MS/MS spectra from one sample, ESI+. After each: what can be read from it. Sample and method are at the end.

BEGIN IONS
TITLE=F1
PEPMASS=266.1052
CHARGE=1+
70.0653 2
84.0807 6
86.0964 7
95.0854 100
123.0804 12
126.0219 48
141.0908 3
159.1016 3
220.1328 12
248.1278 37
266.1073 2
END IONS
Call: Small ions: 123.0804 C8H11O+, 95.0854 C7H11+, 86.0964 C5H12N+, 84.0807 C5H10N+. Retention 2.6 min.

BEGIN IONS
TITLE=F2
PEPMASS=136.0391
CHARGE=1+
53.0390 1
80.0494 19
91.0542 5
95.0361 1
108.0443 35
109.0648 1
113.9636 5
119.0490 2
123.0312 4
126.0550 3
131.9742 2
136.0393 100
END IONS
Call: Tentatively 5-Aminosalicylic acid, Nc1ccc(O)c(C(=O)O)c1 (C7H7NO3, [M+H-H2O]+). Class: Benzene and substituted derivatives. (p = 0.63). Retention 2.6 min.
Assigned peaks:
80.0494: C5H6N+ loss of C2O2
108.0443: C6H6NO+ loss of CO
123.0312: C6H5NO2+•
136.0393: C7H6NO2+ precursor
Ranked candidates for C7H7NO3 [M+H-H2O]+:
5-Aminosalicylic acid, Nc1ccc(O)c(C(=O)O)c1: 0.63
3-Hydroxyanthranilic acid, Nc1c(O)cccc1C(=O)O: 0.06
3-aminosalicylic acid, Nc1cccc(C(=O)O)c1O: 0.04
something else: 0.27

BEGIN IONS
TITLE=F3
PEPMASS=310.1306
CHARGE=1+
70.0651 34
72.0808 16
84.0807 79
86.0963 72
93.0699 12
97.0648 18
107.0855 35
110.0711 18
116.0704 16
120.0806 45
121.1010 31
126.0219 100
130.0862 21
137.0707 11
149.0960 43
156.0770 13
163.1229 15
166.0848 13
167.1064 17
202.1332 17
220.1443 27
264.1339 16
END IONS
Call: Candidate ion formulas, none certain: C15H21ClN3O2+ (93% of fragment height). The first would be C15H20ClN3O2 as [M+H]+. If C15H21ClN3O2+: fragment formulas: 220.1443 C12H18N3O+, 202.1332 C12H16N3+, 167.1064 C10H15O2+, 163.1229 C10H15N2+, 156.0770 C6H10N3O2+, 149.0960 C10H13O+, 137.0707 C7H9N2O+, 130.0862 C6H12NO2+, 121.1010 C9H13+, 120.0806 C8H10N+, 116.0704 C5H10NO2+, 110.0711 C5H8N3+, 107.0855 C8H11+, 97.0648 C6H9O+, 93.0699 C7H9+, 86.0963 C5H12N+, 84.0807 C5H10N+, 72.0808 C4H10N+, 70.0651 C4H8N+. Retention 2.7 min.

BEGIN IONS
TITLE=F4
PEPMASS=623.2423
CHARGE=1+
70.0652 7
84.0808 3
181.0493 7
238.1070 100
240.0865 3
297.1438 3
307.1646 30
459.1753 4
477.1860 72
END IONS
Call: Precursor loses C6H10O4 to 477.1860. Small ions: 70.0652 C4H8N+. Candidate ion formulas, none certain: C29H39N2O13+ (100% of fragment height). Retention 2.7 min.

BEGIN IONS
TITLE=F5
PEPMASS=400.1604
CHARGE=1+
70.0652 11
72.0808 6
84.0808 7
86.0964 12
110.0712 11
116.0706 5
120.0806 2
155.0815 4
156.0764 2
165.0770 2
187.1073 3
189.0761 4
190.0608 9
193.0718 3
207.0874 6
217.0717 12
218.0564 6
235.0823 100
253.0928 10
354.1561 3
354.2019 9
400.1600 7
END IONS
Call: The ion is C19H22N5O5+. (p = 0.90). Retention 2.7 min.
Assigned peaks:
70.0652: C4H8N+
72.0808: C4H10N+
84.0808: C5H10N+
86.0964: C5H12N+
110.0712: C5H8N3+
116.0706: C5H10NO2+
190.0608: C9H8N3O2+
207.0874: C9H11N4O2+
217.0717: C10H9N4O2+
218.0564: C10H8N3O3+
235.0823: C10H11N4O3+
253.0928: C10H13N4O4+
400.1600: C19H22N5O5+ precursor
Ranked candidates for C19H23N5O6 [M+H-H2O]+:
NC(CC(=O)O)C(=O)NC(Cc1cnc[nH]1)C(=O)NC(Cc1ccccc1)C(=O)O: 0.30
something else: 0.70

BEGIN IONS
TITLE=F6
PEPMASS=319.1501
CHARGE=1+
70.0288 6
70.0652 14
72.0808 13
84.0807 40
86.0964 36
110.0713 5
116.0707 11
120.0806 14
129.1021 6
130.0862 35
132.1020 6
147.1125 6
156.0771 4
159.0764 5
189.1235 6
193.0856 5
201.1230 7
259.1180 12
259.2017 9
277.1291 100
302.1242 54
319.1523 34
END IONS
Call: Tentative composition C14H19N6O3+. A better scan would help confirm this. (p = 0.75). Retention 2.8 min.
Assigned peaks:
70.0288: C3H4NO+
70.0652: C4H8N+
72.0808: C4H10N+
84.0807: C5H10N+
86.0964: C5H12N+
110.0713: C5H8N3+
116.0707: C5H10NO2+
120.0806: C8H10N+
129.1021: C6H13N2O+
130.0862: C6H12NO2+
132.1020: C6H14NO2+
147.1125: C6H15N2O2+
156.0771: C6H10N3O2+
159.0764: C6H11N2O3+
259.1180: C13H15N4O2+ loss of CH4N2O
277.1291: C13H17N4O3+ loss of CH2N2
302.1242: C14H16N5O3+ loss of NH3
319.1523: C14H19N6O3+ precursor

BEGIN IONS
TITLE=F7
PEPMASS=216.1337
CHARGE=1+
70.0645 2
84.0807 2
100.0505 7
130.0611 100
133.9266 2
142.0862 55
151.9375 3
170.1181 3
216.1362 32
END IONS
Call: Candidate ion formulas, none certain: C9H18N3O3+ (81% of fragment height). The first would be C9H17N3O3 as [M+H]+. If C9H18N3O3+: main product ions: 142.0862 C7H12NO2+, 130.0611 C4H8N3O2+, 100.0505 C3H6N3O+. Retention 2.8 min.

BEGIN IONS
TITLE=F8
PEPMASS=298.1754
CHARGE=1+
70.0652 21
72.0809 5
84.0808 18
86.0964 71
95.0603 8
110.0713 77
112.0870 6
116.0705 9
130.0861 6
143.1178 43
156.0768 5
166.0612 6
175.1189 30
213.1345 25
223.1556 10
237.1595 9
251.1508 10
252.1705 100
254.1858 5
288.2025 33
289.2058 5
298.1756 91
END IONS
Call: Precursor loses CH2O2 to 252.1705. Candidate ion formulas, none certain: C14H24N3O4+ (79% of fragment height). The first would be C14H23N3O4 as [M+H]+. If C14H24N3O4+: fragments: 254.1858 C13H24N3O2+, 252.1705 C13H22N3O2+, 237.1595 C13H21N2O2+, 166.0612 C7H8N3O2+, 156.0768 C6H10N3O2+, 143.1178 C7H15N2O+, 130.0861 C6H12NO2+, 116.0705 C5H10NO2+, 112.0870 C5H10N3+, 110.0713 C5H8N3+, 95.0603 C5H7N2+, 86.0964 C5H12N+, 84.0808 C5H10N+, 72.0809 C4H10N+, 70.0652 C4H8N+. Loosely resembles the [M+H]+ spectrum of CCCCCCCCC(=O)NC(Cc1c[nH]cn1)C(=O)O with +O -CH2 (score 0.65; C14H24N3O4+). Retention 2.8 min.

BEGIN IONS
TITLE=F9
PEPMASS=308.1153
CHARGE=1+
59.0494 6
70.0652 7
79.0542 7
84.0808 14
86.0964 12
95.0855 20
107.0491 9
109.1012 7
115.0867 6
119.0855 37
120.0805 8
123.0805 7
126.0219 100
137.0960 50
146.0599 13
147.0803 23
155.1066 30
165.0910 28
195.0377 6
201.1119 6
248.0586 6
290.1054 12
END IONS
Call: Ion C12H22NO6S+, likely [M+H]+ of C12H21NO6S; structure open. (p = 0.86). Retention 2.9 min.
Assigned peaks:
59.0494: C3H7O+
70.0652: C4H8N+
79.0542: C6H7+
84.0808: C5H10N+
86.0964: C5H12N+
95.0855: C7H11+
107.0491: C7H7O+
109.1012: C8H13+
119.0855: C9H11+
120.0805: C8H10N+
123.0805: C8H11O+
126.0219: C2H8NO3S+
137.0960: C9H13O+
146.0599: C9H8NO+
147.0803: C10H11O+
155.1066: C9H15O2+
165.0910: C10H13O2+
201.1119: C10H17O4+
248.0586: C9H14NO5S+ loss of C3H8O
290.1054: C12H20NO5S+ loss of H2O

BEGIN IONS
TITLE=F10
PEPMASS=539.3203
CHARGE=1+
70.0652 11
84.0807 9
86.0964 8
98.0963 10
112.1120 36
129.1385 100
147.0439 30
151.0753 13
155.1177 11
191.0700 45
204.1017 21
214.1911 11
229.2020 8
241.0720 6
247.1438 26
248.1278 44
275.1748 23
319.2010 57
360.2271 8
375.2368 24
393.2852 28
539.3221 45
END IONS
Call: Ion C30H43N4O5+, likely [M+H]+ of C30H42N4O5; structure open. (p = 0.80). Retention 2.9 min.
Assigned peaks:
70.0652: C4H8N+
84.0807: C5H10N+
86.0964: C5H12N+
98.0963: C6H12N+
112.1120: C7H14N+
129.1385: C7H17N2+
147.0439: C9H7O2+
151.0753: C9H11O2+
155.1177: C8H15N2O+
191.0700: C11H11O3+
204.1017: C12H14NO2+
214.1911: C11H24N3O+
229.2020: C11H25N4O+
241.0720: C12H9N4O2+
247.1438: C14H19N2O2+
248.1278: C14H18NO3+
275.1748: C16H23N2O2+
319.2010: C18H27N2O3+
360.2271: C20H30N3O3+
393.2852: C21H37N4O3+
539.3221: C30H43N4O5+ precursor
Ranked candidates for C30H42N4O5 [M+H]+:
COc1ccc(C=CC(=O)N2CCCCNCCCNC(c3ccc(O)cc3)CC(=O)NCCC2)cc1OC (in silico): 0.11
something else: 0.89

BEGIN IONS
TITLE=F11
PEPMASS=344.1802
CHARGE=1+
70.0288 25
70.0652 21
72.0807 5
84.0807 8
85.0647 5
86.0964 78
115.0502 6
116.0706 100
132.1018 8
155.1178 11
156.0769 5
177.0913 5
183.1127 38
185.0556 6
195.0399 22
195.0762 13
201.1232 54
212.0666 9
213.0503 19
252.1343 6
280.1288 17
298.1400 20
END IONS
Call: Tentatively Ile-Asp-Pro, CCC(C)C(N)C(=O)NC(CC(=O)O)C(=O)N1CCCC1C(=O)O or a related isomer (C15H25N3O6, [M+H]+). Class: Carboxylic acids and derivatives. (p = 0.52). Retention 3.0 min.
Assigned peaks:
70.0288: C3H4NO+
70.0652: C4H8N+
72.0807: C4H10N+
84.0807: C5H10N+
85.0647: C5H9O+
86.0964: C5H12N+
115.0502: C4H7N2O2+
116.0706: C5H10NO2+
132.1018: C6H14NO2+
155.1178: C8H15N2O+
156.0769: C6H10N3O2+
177.0913: C11H13O2+
183.1127: C9H15N2O2+
185.0556: C7H9N2O4+
195.0762: C9H11N2O3+
201.1232: C9H17N2O3+
212.0666: C8H10N3O4+
213.0503: C8H9N2O5+
252.1343: C12H18N3O3+ loss of C3H8O3
280.1288: C13H18N3O4+ loss of C2H8O2
298.1400: C13H20N3O5+ loss of C2H6O
Ranked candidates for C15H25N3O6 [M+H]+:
Asp-Ile-Pro, CCC(C)C(NC(=O)C(N)CC(=O)O)C(=O)N1CCCC1C(=O)O: 0.09
Ile-Asp-Pro, CCC(C)C(N)C(=O)NC(CC(=O)O)C(=O)N1CCCC1C(=O)O: 0.05
Leu-Asp-Pro, CC(C)CC(N)C(=O)NC(CC(=O)O)C(=O)N1CCCC1C(=O)O: 0.04
something else: 0.82

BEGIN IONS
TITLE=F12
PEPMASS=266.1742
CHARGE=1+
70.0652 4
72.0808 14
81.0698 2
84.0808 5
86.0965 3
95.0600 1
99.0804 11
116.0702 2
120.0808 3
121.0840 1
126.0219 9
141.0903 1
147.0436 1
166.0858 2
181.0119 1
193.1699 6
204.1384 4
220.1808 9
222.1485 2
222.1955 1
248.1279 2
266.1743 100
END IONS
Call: Ion C15H24NO3+, likely [M+H]+ of C15H23NO3; structure open. (p = 0.84). Retention 3.0 min.
Assigned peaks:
70.0652: C4H8N+
72.0808: C4H10N+
81.0698: C6H9+
84.0808: C5H10N+
86.0965: C5H12N+
99.0804: C6H11O+
116.0702: C5H10NO2+
120.0808: C8H10N+
141.0903: C8H13O2+
166.0858: C9H12NO2+
204.1384: C13H18NO+ loss of C2H6O2
222.1485: C13H20NO2+ loss of C2H4O
266.1743: C15H24NO3+ precursor
Ranked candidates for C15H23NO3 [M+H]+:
oxprenolol, C=CCOc1ccccc1OCC(O)CNC(C)C: 0.26
something else: 0.74

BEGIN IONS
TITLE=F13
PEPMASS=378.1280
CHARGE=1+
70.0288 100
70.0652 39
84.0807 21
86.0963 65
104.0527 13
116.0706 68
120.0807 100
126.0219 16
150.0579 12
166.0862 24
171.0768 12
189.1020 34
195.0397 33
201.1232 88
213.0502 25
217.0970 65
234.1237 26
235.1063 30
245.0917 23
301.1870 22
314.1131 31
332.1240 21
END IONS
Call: Ion C17H20N3O7+, likely [M+H]+ of C17H19N3O7; structure open. A better scan would help confirm this. (p = 0.73). Retention 3.1 min.
Assigned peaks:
70.0288: C3H4NO+
70.0652: C4H8N+
84.0807: C5H10N+
86.0963: C5H12N+
116.0706: C5H10NO2+
120.0807: C8H10N+
166.0862: C9H12NO2+
171.0768: C7H11N2O3+
189.1020: C11H13N2O+
195.0397: C8H7N2O4+
213.0502: C8H9N2O5+
217.0970: C12H13N2O2+
234.1237: C12H16N3O2+
245.0917: C13H13N2O3+
314.1131: C16H16N3O4+ loss of CH2O2 + H2O
332.1240: C16H18N3O5+ loss of CH2O2
Ranked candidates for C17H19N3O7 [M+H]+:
O=C(O)CC(NC(=O)CC1NC(=O)C(Cc2ccccc2)NC1=O)C(=O)O: 0.12
O=C(O)CC1NC(=O)C(CC(=O)O)NC(=O)C(Cc2ccccc2)NC1=O (in silico): 0.03
something else: 0.85

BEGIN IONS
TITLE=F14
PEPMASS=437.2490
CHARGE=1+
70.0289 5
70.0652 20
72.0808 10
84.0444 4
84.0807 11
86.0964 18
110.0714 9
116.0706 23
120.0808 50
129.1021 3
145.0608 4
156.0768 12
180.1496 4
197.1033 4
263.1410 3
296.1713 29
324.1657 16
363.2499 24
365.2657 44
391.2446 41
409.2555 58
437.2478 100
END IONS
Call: Precursor loses CO to 409.2555, CH2O2 to 391.2446, C2H2O3 to 363.2499. Small ions: 156.0768 C6H10N3O2+, 145.0608 C5H9N2O3+, 129.1021 C6H13N2O+, 120.0808 C8H10N+, 116.0706 C5H10NO2+, 86.0964 C5H12N+, 84.0807 C5H10N+, 84.0444 C4H6NO+, 72.0808 C4H10N+, 70.0652 C4H8N+, 70.0289 C3H4NO+. Possible markers: 120.0808 (phenylalanine immonium), 86.0964 (leucine or isoleucine immonium), 84.0807 (lysine or pipecolate immonium). Candidate ion formulas, none certain: C20H33N6O5+ (100% of fragment height). Retention 3.2 min.

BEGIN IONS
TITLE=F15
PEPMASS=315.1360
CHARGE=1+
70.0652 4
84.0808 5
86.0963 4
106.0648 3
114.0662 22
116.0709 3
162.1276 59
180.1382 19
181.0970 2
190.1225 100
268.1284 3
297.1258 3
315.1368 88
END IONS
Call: Tentative composition C14H23N2O4S+. (p = 0.54). Retention 3.2 min.
Assigned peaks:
84.0808: C5H10N+
86.0963: C5H12N+
162.1276: C11H16N+
180.1382: C11H18NO+
190.1225: C12H16NO+
315.1368: C14H23N2O4S+ precursor

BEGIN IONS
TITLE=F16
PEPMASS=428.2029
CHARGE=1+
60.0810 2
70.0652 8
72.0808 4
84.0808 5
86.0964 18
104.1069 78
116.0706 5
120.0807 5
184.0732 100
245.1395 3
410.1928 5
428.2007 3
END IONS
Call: Likely the lipid LPC 9:1;O2 (C17H34NO9P, [M+H]+). (p = 0.78). Retention 3.2 min.
Assigned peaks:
70.0652: C4H8N+
84.0808: C5H10N+
86.0964: C5H12N+
104.1069: C5H14NO+
116.0706: C5H10NO2+
120.0807: C8H10N+
184.0732: C5H15NO4P+
410.1928: C17H33NO8P+ loss of H2O
428.2007: C17H35NO9P+ precursor

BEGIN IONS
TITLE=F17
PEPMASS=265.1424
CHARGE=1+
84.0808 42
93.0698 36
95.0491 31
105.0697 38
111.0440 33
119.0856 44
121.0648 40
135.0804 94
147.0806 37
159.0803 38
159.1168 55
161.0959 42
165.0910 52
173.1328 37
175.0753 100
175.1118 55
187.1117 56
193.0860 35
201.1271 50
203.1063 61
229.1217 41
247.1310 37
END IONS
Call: Precursor loses 2 H2O to 229.1217, CH2O2 + H2O to 201.1271, C6H10O4 to 119.0856. Small ions: 173.1328 C13H17+, 159.1168 C12H15+, 135.0804 C9H11O+, 121.0648 C8H9O+, 119.0856 C9H11+, 111.0440 C6H7O2+, 105.0697 C8H9+, 95.0491 C6H7O+, 93.0698 C7H9+, 84.0808 C5H10N+. Possible markers: 84.0808 (lysine or pipecolate immonium). Retention 3.2 min.

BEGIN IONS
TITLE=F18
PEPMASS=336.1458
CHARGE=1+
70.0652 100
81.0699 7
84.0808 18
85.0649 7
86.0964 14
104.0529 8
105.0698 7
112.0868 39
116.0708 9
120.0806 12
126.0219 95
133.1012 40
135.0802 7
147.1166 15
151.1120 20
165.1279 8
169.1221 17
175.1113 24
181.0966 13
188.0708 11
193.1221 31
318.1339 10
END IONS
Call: Tentative composition C14H26NO6S+. A better scan would help confirm this. (p = 0.67). Retention 3.3 min.
Assigned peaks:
70.0652: C4H8N+
81.0699: C6H9+
84.0808: C5H10N+
85.0649: C5H9O+
86.0964: C5H12N+
104.0529: C4H10NS+
105.0698: C8H9+
116.0708: C5H10NO2+
120.0806: C8H10N+
126.0219: C2H8NO3S+
133.1012: C10H13+
135.0802: C9H11O+
147.1166: C11H15+
151.1120: C10H15O+
165.1279: C11H17O+
169.1221: C10H17O2+
175.1113: C12H15O+
188.0708: C11H10NO2+
193.1221: C12H17O2+

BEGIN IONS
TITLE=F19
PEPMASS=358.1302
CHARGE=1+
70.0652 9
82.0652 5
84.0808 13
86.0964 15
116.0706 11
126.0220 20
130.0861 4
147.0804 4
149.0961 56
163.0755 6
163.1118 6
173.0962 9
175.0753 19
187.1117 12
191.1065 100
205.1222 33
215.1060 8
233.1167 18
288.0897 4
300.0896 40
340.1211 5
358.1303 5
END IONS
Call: Candidate ion formulas, none certain: C16H24NO6S+ (100% of fragment height); C19H21ClN3O2+ (94% of fragment height). The first would be C16H23NO6S as [M+H]+. If C16H24NO6S+: fragments: 340.1211 C16H22NO5S+, 300.0896 C13H18NO5S+, 233.1167 C14H17O3+, 215.1060 C14H15O2+, 205.1222 C13H17O2+, 191.1065 C12H15O2+, 187.1117 C13H15O+, 175.0753 C11H11O2+, 173.0962 C12H13O+, 163.1118 C11H15O+, 163.0755 C10H11O2+, 149.0961 C10H13O+, 147.0804 C10H11O+, 126.0220 C2H8NO3S+, 116.0706 C5H10NO2+, 86.0964 C5H12N+, 84.0808 C5H10N+, 82.0652 C5H8N+, 70.0652 C4H8N+. Retention 3.3 min.

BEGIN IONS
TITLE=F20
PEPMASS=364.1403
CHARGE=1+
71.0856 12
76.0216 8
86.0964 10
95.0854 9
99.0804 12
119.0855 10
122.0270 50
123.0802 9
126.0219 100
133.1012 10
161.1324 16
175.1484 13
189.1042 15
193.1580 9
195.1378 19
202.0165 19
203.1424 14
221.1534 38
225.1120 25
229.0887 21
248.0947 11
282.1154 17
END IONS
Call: Ion C15H26NO7S+, likely [M+H]+ of C15H25NO7S; structure open. (p = 0.80). Retention 3.3 min.
Assigned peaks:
71.0856: C5H11+
76.0216: C2H6NS+
86.0964: C5H12N+
95.0854: C7H11+
99.0804: C6H11O+
119.0855: C9H11+
122.0270: C3H8NO2S+
123.0802: C8H11O+
126.0219: C2H8NO3S+
133.1012: C10H13+
161.1324: C12H17+
175.1484: C13H19+
193.1580: C13H21O+
195.1378: C12H19O2+
202.0165: C7H8NO4S+
203.1424: C14H19O+
221.1534: C14H21O2+
225.1120: C12H17O4+
229.0887: C11H17O3S+
248.0947: C10H18NO4S+
282.1154: C14H20NO3S+ loss of CH6O4

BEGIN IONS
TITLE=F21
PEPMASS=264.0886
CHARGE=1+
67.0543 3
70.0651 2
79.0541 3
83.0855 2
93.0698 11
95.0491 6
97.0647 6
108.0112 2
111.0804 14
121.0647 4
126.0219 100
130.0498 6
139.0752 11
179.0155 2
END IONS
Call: A weak lead: FA 8:2;O amide of taurine, C10H17NO5S, [M+H]+. (p = 0.56). Retention 3.3 min.
Assigned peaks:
93.0698: C7H9+
95.0491: C6H7O+
97.0647: C6H9O+
111.0804: C7H11O+
121.0647: C8H9O+
126.0219: C2H8NO3S+
130.0498: C5H8NO3+
139.0752: C8H11O2+

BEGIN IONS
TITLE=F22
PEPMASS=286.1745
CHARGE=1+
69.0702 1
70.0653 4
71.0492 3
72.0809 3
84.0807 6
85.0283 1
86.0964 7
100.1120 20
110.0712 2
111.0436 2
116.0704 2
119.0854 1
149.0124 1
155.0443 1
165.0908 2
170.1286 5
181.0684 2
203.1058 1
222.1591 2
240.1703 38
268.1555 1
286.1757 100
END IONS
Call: Tentative composition C13H24N3O4+. (p = 0.61). Retention 3.3 min.
Assigned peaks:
70.0653: C4H8N+
71.0492: C4H7O+
72.0809: C4H10N+
84.0807: C5H10N+
86.0964: C5H12N+
100.1120: C6H14N+
110.0712: C5H8N3+
111.0436: C6H7O2+
116.0704: C5H10NO2+
165.0908: C10H13O2+
170.1286: C8H16N3O+
222.1591: C12H20N3O+ loss of CH2O2 + H2O
240.1703: C12H22N3O2+ loss of CH2O2
286.1757: C13H24N3O4+ precursor

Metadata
Organism: Nasua nasua
Mass spectrometer: Q Exactive
Preparation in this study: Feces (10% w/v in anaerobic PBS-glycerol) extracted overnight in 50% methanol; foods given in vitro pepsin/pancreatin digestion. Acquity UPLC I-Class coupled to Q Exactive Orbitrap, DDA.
Method: LC-MS/MS, Q Exactive, DDA
Material: feces
Extract: 50% methanol
Title: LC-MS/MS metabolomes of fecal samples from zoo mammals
Keywords: Feces
